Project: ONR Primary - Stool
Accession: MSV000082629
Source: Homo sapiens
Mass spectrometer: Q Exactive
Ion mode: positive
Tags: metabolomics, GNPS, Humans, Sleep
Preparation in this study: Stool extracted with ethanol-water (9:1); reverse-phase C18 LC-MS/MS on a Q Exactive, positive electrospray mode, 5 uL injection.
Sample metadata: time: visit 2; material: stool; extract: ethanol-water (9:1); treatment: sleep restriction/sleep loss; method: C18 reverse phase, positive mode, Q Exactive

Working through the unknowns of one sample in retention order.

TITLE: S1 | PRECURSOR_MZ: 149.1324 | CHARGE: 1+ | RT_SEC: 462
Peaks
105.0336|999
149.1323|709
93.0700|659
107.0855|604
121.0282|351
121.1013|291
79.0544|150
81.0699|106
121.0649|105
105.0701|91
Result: Fragment formulas: 121.1013 C9H13+, 107.0855 C8H11+, 93.0700 C7H9+, 79.0544 C6H7+. The ion is C11H17+.

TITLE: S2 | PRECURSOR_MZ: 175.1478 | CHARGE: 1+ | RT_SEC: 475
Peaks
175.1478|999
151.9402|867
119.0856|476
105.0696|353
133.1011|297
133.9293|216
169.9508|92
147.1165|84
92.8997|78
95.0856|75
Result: Fragment formulas: 147.1165 C11H15+, 133.1011 C10H13+, 119.0856 C9H11+, 105.0696 C8H9+. The ion is C13H19+.

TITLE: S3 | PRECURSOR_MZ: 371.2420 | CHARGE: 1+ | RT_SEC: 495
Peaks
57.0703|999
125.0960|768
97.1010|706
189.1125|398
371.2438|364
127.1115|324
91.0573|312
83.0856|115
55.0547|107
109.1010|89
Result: Fragments: 125.0960 C8H13O+, 57.0703 C4H9+. Best ion formula, uncertain: C20H35O6+.

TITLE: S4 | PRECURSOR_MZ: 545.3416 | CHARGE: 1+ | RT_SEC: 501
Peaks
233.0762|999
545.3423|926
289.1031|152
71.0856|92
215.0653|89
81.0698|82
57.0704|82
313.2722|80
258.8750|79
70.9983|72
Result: By mass alone: 81.0698 C6H9+, 71.0856 C5H11+.

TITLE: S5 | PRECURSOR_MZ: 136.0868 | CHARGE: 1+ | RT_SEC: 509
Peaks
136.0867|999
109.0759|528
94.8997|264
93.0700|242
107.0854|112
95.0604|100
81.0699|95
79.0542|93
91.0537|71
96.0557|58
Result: The ion is C7H10N3+. This scan alone may not settle the call.

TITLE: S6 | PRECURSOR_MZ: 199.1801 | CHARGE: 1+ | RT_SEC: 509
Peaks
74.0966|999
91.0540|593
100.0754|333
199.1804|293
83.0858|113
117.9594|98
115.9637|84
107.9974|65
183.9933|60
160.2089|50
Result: Peaks explained: 100.0754 C5H10NO+, 91.0540 C7H7+, 83.0858 C6H11+, 74.0966 C4H12N+. C11H23N2O+; most likely C11H22N2O as [M+H]+. No structure assigned. Likely class: Organic carbonic acids and derivatives.
Chance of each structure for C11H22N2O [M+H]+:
- 3-cyclohexyl-1,1-diethylurea, CCN(CC)C(=O)NC1CCCCC1, p=20%
- not listed, p=80%

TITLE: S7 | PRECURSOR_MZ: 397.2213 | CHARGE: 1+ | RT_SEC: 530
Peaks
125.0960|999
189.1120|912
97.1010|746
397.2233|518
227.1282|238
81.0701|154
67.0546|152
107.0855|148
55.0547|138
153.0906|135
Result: Best ion formula, uncertain: C21H33O7+. This ion alone may not settle the call.

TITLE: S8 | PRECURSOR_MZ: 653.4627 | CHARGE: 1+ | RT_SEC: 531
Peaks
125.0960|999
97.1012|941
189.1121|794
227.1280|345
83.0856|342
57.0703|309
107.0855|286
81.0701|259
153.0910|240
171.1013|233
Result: Best ion formula, uncertain: C37H65O9+.

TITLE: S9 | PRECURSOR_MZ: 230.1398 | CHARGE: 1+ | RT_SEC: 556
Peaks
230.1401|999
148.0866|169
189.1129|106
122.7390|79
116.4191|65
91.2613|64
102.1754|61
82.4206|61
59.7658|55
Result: The ion is C12H16N5+. This ion alone may not settle the call.

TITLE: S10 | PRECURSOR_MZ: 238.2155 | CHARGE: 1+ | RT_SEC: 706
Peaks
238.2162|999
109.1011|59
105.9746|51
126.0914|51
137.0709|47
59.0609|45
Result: The ion is C15H28NO+. This scan alone may not settle the call.

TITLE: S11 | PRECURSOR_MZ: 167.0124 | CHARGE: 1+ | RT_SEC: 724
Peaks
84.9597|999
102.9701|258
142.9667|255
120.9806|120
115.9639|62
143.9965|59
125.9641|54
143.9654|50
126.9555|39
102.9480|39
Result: Reads as inorganic or metal-containing ion.
